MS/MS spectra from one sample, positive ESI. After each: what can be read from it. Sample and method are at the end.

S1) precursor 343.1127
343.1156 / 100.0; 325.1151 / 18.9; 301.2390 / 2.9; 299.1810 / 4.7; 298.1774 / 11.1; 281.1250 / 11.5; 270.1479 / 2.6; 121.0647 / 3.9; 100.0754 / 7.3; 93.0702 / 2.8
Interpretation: Fragments with one fitting formula: 121.0647 C8H9O+, 100.0754 C5H10NO+, 93.0702 C7H9+. No confident formula. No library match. It comes off at 3.3 min.

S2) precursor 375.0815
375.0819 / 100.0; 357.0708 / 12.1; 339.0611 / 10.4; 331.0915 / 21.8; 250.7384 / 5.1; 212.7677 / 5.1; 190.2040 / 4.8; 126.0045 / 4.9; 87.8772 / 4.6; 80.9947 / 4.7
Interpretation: Neutral losses: H2O to 357.0708, 2 H2O to 339.0611, CO2 to 331.0915. No confident formula. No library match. It comes off at 3.4 min.

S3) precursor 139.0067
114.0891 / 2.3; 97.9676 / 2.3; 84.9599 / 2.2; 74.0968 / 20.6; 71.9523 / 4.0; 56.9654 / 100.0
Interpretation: Likely inorganic or metal-containing ion. Confidence 0.80. It comes off at 3.2 min.

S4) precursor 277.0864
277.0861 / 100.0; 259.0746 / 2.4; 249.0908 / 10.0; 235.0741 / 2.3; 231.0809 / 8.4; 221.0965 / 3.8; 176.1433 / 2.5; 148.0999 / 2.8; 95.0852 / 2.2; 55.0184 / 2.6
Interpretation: C18H13O3+; most likely C18H12O3 as [M+H]+. No structure assigned. Confidence 0.86. It comes off at 3.4 min.
Peak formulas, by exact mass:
- 55.0184 = C3H3O+
- 221.0965 = C16H13O+ (C2O2 lost)
- 231.0809 = C17H11O+ (CH2O2 lost)
- 249.0908 = C17H13O2+ (CO lost)
- 277.0861 = C18H13O3+ precursor
Candidates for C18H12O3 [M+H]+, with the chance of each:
- Tanshinone I, Cc1coc2c1C(=O)C(=O)c1c-2ccc2c(C)cccc12 18%
- 6-hydroxy-7,8-dihydrobenzo[g]phenanthrene-1,4-dione, O=C1C=CC(=O)c2c1cc(O)c1c2-c2ccccc2CC1 4%
- not listed 78%

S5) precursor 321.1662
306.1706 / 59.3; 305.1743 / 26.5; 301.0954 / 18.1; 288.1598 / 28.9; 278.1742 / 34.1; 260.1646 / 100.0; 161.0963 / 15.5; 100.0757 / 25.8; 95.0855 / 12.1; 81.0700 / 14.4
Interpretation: Fragments with one fitting formula: 100.0757 C5H10NO+, 95.0855 C7H11+, 81.0700 C6H9+. No confident formula. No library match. It comes off at 3.5 min.

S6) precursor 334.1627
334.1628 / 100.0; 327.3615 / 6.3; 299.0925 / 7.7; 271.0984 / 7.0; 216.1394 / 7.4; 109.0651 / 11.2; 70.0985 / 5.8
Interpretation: Tentative composition C16H25NNaO5+. Another ion of the same compound would help confirm this. It comes off at 3.3 min.

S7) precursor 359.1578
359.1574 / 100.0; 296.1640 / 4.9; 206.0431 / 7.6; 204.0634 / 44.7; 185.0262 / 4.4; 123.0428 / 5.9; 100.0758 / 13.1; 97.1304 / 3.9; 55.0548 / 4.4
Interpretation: Tentative composition C17H24N2NaO5+. A better scan would help confirm this. Confidence 0.69. It comes off at 3.2 min.
Peak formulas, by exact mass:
- 55.0548 = C4H7+
- 100.0758 = C5H10NO+
- 123.0428 = C5H8NaO2+
- 204.0634 = C9H11NNaO3+ (C8H13NO2 lost)
- 206.0431 = C8H9NNaO4+ (C9H15NO lost)
- 359.1574 = C17H24N2NaO5+ precursor

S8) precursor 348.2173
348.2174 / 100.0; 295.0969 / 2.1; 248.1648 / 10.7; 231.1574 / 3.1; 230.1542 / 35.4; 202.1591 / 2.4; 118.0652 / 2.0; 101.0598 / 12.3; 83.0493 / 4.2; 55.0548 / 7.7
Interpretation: Tentative composition C20H30NO4+. Confidence 0.89. It comes off at 3.5 min.
Peak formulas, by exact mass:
- 55.0548 = C4H7+
- 83.0493 = C5H7O+
- 101.0598 = C5H9O2+
- 118.0652 = C8H8N+
- 202.1591 = C14H20N+ (C6H10O4 lost)
- 230.1542 = C15H20NO+ (C5H10O3 lost)
- 248.1648 = C15H22NO2+ (C5H8O2 lost)
- 348.2174 = C20H30NO4+ precursor
Candidates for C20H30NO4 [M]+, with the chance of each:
- O=C(O)CCCCCCCC=Cc1cccc[n+]1CCCCC(=O)O (in silico) 13%
- O=C(O)CCCCCCCC=Cc1ccc[n+](CCCCC(=O)O)c1 (in silico) 4%
- not listed 83%

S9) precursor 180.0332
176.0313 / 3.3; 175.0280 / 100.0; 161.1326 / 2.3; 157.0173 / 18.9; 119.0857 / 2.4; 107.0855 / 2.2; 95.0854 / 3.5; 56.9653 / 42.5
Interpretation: Reads as calcium adduct ion (CaC7H10NO2+). Confidence 0.60. It comes off at 3.2 min.

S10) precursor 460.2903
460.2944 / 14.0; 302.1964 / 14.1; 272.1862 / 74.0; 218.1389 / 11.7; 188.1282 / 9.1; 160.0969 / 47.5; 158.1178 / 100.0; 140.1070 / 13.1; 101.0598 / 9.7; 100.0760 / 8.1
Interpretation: Tentative composition C23H42NO8+. Confidence 0.63. It comes off at 3.4 min.
Peak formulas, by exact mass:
- 100.0760 = C5H10NO+
- 101.0598 = C5H9O2+
- 140.1070 = C8H14NO+
- 158.1178 = C8H16NO2+
- 160.0969 = C7H14NO3+
- 188.1282 = C9H18NO3+
- 218.1389 = C10H20NO4+
- 272.1862 = C14H26NO4+ (C9H16O4 lost)
- 302.1964 = C15H28NO5+ (C8H14O3 lost)
- 460.2944 = C23H42NO8+ precursor

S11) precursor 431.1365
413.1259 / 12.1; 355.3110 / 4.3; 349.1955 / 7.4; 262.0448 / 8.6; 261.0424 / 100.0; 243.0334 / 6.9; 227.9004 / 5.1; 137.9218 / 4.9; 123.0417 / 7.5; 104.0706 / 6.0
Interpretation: Neutral losses: H2O to 413.1259. Fragments with one fitting formula: 104.0706 C4H10NO2+. Formula candidates: C18H24N4NaO5S+, score 0.10. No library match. It comes off at 3.2 min.

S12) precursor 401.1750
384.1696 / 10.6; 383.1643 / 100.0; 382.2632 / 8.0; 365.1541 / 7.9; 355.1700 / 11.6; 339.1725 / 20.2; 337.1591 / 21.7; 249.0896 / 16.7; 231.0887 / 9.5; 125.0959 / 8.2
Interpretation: Neutral losses: H2O to 383.1643, CH2O2 to 355.1700, CH2O2 + H2O to 337.1591. Fragments with one fitting formula: 125.0959 C8H13O+. No confident formula. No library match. It comes off at 3.2 min.

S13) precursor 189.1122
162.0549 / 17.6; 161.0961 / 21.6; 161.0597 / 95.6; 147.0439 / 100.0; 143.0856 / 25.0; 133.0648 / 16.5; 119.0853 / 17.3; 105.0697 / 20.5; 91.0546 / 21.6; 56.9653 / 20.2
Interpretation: Composition C9H17O4+; not identified further. A better scan would help confirm this. It comes off at 3.3 min.

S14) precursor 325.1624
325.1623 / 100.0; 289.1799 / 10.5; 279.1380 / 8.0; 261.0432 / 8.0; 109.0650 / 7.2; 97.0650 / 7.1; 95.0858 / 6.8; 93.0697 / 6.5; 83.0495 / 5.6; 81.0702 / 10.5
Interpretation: Tentative composition C15H26NaO6+. Confidence 0.57. It comes off at 3.2 min.
Peak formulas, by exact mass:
- 81.0702 = C6H9+
- 83.0495 = C5H7O+
- 93.0697 = C7H9+
- 95.0858 = C7H11+
- 97.0650 = C6H9O+
- 109.0650 = C7H9O+
- 325.1623 = C15H26NaO6+ precursor

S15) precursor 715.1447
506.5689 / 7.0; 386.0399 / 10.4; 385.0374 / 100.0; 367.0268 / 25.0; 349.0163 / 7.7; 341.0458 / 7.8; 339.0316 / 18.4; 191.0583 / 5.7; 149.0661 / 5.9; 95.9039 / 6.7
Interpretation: Formula candidates: C26H32N2NaO20+, score 0.17; C21H36N2O23P+, score 0.12. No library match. It comes off at 3.4 min.

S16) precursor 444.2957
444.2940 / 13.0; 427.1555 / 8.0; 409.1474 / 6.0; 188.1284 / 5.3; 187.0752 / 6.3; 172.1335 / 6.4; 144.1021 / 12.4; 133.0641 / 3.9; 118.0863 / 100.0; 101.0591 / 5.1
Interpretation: Tentative composition C23H42NO7+. Another ion of the same compound would help confirm this. Confidence 0.52. It comes off at 3.5 min.
Peak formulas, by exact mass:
- 101.0591 = C5H9O2+
- 118.0863 = C5H12NO2+
- 144.1021 = C7H14NO2+
- 172.1335 = C9H18NO2+
- 187.0752 = C12H11O2+
- 188.1284 = C9H18NO3+
- 444.2940 = C23H42NO7+ precursor

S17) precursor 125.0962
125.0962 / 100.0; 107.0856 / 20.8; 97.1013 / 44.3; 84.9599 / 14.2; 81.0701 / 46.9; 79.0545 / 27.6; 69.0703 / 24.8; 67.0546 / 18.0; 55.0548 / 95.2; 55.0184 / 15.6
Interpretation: C8H13O+; most likely C8H12O as [M+H]+. No structure assigned. Confidence 0.79. It comes off at 3.2 min.
Peak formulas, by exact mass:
- 55.0184 = C3H3O+ (C5H10 lost)
- 55.0548 = C4H7+ (C4H6O lost)
- 67.0546 = C5H7+ (C3H6O lost)
- 69.0703 = C5H9+ (C3H4O lost)
- 79.0545 = C6H7+ (C2H6O lost)
- 81.0701 = C6H9+ (C2H4O lost)
- 97.1013 = C7H13+ (CO lost)
- 107.0856 = C8H11+ (H2O lost)
- 125.0962 = C8H13O+ precursor

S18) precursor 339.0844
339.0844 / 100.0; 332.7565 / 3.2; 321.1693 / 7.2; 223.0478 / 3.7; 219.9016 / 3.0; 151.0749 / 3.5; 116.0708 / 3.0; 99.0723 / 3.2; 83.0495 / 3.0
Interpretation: Tentative composition C17H16NaO6+. A better scan would help confirm this. It comes off at 3.2 min.

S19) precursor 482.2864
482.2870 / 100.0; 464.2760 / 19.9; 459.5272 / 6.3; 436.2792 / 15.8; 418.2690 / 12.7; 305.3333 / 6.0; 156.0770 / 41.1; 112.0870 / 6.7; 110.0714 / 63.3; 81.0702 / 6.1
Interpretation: C24H40N3O7+; most likely C24H39N3O7 as [M+H]+. No structure assigned. Likely class: Carboxylic acids and derivatives. Confidence 0.87. It comes off at 3.3 min.
Peak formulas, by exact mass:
- 81.0702 = C6H9+
- 110.0714 = C5H8N3+
- 112.0870 = C5H10N3+
- 156.0770 = C6H10N3O2+
- 464.2760 = C24H38N3O6+ (H2O lost)
- 482.2870 = C24H40N3O7+ precursor

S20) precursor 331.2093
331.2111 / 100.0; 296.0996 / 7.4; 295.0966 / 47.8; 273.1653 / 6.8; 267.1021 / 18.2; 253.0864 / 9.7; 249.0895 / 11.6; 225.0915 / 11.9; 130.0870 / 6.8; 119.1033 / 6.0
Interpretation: Composition C15H32NaO6+; not identified further. Another ion of the same compound would help confirm this. It comes off at 3.4 min.

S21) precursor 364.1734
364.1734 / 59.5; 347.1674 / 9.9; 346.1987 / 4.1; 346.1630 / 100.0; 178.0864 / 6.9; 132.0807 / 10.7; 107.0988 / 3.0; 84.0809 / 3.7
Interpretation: Tentative composition C17H27NNaO6+. A better scan would help confirm this. Confidence 0.89. It comes off at 3.5 min.
Peak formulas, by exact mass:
- 132.0807 = C9H10N+
- 178.0864 = C10H12NO2+ (C7H15NaO4 lost)
- 346.1630 = C17H25NNaO5+ (H2O lost)
- 364.1734 = C17H27NNaO6+ precursor

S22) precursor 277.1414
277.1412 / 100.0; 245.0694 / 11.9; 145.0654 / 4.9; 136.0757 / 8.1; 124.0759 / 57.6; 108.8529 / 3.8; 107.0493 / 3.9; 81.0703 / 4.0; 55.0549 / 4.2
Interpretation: Tentative composition C14H22NaO4+. Another ion of the same compound would help confirm this. It comes off at 3.2 min.

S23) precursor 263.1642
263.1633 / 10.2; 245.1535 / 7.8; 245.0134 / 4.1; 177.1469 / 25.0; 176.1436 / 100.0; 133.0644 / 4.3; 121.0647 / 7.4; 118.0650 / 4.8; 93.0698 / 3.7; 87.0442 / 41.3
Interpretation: Composition C16H23O3+; not identified further. A better scan would help confirm this. It comes off at 3.4 min.

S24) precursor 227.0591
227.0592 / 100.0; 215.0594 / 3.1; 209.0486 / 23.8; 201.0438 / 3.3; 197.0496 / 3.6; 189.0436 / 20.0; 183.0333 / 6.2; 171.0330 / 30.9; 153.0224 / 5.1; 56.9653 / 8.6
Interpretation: Likely metal adduct ion. Confidence 0.97. It comes off at 3.2 min.

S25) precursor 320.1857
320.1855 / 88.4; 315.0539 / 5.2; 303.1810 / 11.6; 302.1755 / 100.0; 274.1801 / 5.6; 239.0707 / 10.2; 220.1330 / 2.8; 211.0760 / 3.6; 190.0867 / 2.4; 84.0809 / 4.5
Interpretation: C18H26NO4+; most likely C18H25NO4 as [M+H]+. No structure assigned. Confidence 0.72. It comes off at 3.4 min.
Peak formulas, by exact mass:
- 84.0809 = C5H10N+
- 274.1801 = C17H24NO2+ (CH2O2 lost)
- 302.1755 = C18H24NO3+ (H2O lost)
- 320.1855 = C18H26NO4+ precursor

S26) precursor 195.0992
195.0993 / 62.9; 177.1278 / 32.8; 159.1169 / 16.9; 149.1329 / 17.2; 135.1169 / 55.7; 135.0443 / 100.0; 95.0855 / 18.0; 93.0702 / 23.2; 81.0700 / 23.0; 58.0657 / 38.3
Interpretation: Tentative composition C9H16NaO3+. The call may need more than this one scan. It comes off at 3.2 min.

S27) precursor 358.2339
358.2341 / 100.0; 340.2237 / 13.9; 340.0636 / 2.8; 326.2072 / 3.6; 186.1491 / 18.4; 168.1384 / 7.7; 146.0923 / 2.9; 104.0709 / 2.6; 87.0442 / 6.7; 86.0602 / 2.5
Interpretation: Tentative composition C17H32N3O5+. A better scan would help confirm this. Confidence 0.79. It comes off at 3.4 min.
Peak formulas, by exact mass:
- 86.0602 = C4H8NO+
- 87.0442 = C4H7O2+
- 104.0709 = C4H10NO2+
- 146.0923 = C5H12N3O2+
- 168.1384 = C10H18NO+ (C7H14N2O4 lost)
- 186.1491 = C10H20NO2+ (C7H12N2O3 lost)
- 326.2072 = C16H28N3O4+ (CH4O lost)
- 340.2237 = C17H30N3O4+ (H2O lost)
- 358.2341 = C17H32N3O5+ precursor

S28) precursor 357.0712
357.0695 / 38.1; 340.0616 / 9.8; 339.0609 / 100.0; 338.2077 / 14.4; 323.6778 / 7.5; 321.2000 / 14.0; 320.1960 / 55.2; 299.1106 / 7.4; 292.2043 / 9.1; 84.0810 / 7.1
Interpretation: Neutral losses: H2O to 339.0609. Fragments with one fitting formula: 84.0810 C5H10N+. No confident formula. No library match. It comes off at 3.4 min.

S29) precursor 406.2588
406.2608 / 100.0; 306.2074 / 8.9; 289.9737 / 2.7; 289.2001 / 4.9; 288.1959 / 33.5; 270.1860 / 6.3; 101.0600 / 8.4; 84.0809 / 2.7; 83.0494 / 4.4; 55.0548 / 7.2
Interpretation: C23H36NO5+; most likely C23H35NO5 as [M+H]+. No structure assigned. Confidence 0.74. It comes off at 3.4 min.
Peak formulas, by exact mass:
- 55.0548 = C4H7+
- 83.0494 = C5H7O+
- 84.0809 = C5H10N+
- 101.0600 = C5H9O2+
- 270.1860 = C18H24NO+ (C5H12O4 lost)
- 288.1959 = C18H26NO2+ (C5H10O3 lost)
- 306.2074 = C18H28NO3+ (C5H8O2 lost)
- 406.2608 = C23H36NO5+ precursor

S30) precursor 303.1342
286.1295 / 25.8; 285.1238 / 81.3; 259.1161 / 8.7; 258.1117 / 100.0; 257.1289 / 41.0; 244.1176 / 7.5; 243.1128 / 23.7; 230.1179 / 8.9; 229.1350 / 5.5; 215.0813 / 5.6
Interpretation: C16H19N2O4+; most likely C16H18N2O4 as [M+H]+. No structure assigned. Confidence 0.83. It comes off at 3.2 min.
Peak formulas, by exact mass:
- 215.0813 = C12H11N2O2+ (C4H8O2 lost)
- 230.1179 = C14H16NO2+ (C2H3NO2 lost)
- 243.1128 = C14H15N2O2+ (C2H4O2 lost)
- 257.1289 = C15H17N2O2+ (CH2O2 lost)
- 285.1238 = C16H17N2O3+ (H2O lost)
Candidates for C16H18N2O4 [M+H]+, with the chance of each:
- C=CC1=C(C)C(=O)NC1=CC1=C(C)C(CCC(=O)O)C(=O)N1 8%
- C=CC1=C(C)C(=CC2=C(C)C(CCC(=O)O)C(=O)N2)NC1=O 8%
- not listed 84%

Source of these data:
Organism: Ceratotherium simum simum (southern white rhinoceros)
MS platform: Q Exactive
Preparation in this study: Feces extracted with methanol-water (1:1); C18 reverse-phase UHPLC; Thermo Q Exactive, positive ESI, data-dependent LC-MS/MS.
This injection: latitude and longitude as deposited: 32.88 N, 117.23 W; material: feces; extract: methanol-water (1:1); setting: zoo; sex: female; method: C18 reverse phase, positive ESI, Q Exactive; health: healthy
Title: SD Zoo - Rhino fecal samples 2019
MassIVE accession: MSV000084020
